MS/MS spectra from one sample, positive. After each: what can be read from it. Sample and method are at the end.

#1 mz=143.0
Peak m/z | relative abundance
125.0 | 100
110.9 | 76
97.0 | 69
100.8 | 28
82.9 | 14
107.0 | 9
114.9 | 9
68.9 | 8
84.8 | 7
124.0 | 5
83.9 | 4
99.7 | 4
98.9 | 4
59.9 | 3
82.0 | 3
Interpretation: Best ion formula, uncertain: C5H7N2O3+. This spectrum alone may not be enough to confirm it. Observed at 14.7 min. CE 35.

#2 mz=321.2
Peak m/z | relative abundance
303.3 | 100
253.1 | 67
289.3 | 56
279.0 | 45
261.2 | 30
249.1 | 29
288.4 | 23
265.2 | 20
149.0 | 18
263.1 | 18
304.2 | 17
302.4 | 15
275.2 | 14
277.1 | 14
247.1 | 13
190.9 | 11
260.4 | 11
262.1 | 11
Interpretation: Best ion formula, uncertain: C15H33N2O5+. This spectrum alone may not be enough to confirm it. Observed at 14.8 min. CE 35.

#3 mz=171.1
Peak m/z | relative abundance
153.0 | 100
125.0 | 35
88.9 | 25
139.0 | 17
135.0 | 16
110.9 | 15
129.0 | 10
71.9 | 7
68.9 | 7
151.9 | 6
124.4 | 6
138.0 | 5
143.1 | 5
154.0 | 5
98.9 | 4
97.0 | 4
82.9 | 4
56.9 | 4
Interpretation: Best ion formula, uncertain: C5H11N6O+. This spectrum alone may not be enough to confirm it. Observed at 18.9 min. CE 35.

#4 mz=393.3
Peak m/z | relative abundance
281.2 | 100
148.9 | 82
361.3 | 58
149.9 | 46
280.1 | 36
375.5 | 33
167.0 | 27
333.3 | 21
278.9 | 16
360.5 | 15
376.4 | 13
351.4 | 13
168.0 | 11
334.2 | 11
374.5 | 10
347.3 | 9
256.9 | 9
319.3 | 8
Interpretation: Best ion formula, uncertain: C22H42NaO4+. This spectrum alone may not be enough to confirm it. Observed at 12.4 min. CE 35.

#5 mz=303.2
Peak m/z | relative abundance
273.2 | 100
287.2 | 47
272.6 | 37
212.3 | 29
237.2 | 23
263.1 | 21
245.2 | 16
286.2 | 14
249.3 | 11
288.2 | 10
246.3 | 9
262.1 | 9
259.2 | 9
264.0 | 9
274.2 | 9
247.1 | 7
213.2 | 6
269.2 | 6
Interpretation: Best ion formula, uncertain: C22H23O+. This spectrum alone may not be enough to confirm it. Observed at 16.7 min. CE 35.

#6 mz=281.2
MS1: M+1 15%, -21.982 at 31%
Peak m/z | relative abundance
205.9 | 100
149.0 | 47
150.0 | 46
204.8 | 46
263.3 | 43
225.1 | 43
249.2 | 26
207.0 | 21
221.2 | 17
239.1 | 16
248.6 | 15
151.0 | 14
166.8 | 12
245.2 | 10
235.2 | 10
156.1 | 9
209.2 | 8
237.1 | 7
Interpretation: Best ion formula, uncertain: C14H26NaO4+. This spectrum alone may not be enough to confirm it. Observed at 14.6 min. CE 35.

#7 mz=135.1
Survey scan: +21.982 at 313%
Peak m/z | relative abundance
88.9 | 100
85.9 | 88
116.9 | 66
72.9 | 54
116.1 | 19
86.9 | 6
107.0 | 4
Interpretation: Best ion formula, uncertain: C6H15O3+. This spectrum alone may not be enough to confirm it. Observed at 17.3 min. CE 35.

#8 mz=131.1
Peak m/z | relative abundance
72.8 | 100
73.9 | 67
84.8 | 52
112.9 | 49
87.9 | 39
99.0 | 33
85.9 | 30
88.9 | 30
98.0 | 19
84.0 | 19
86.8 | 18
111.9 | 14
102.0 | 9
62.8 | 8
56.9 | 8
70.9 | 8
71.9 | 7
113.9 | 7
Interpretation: Best ion formula, uncertain: C7H15O2+. This spectrum alone may not be enough to confirm it. Observed at 18.7 min. CE 35.

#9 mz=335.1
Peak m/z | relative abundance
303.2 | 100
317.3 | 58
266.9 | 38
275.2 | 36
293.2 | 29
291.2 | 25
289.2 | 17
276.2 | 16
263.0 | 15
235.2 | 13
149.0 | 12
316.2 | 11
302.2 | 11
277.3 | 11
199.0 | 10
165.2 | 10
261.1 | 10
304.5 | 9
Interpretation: Best ion formula, uncertain: C16H19N2O6+. This spectrum alone may not be enough to confirm it. Observed at 14.8 min. CE 35.

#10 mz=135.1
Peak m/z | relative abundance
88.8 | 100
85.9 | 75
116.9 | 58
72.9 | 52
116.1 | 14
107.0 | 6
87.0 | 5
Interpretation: Best ion formula, uncertain: C6H15O3+. This spectrum alone may not be enough to confirm it. Observed at 14.2 min. CE 35.

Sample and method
Acquired on: Thermo LTQ XL
Run type: pooled QC
This injection: material: Blood (plasma); chromatography: Reversed phase; Agilent Pursuit 5 C18 (150 x 2.1mm, 5um)
Data set: Development of Novel Pancreatic Cancer Diagnostic Biomarkers via Lipidomic Profiling - Untargeted metabolomics in mice plasma
Accession: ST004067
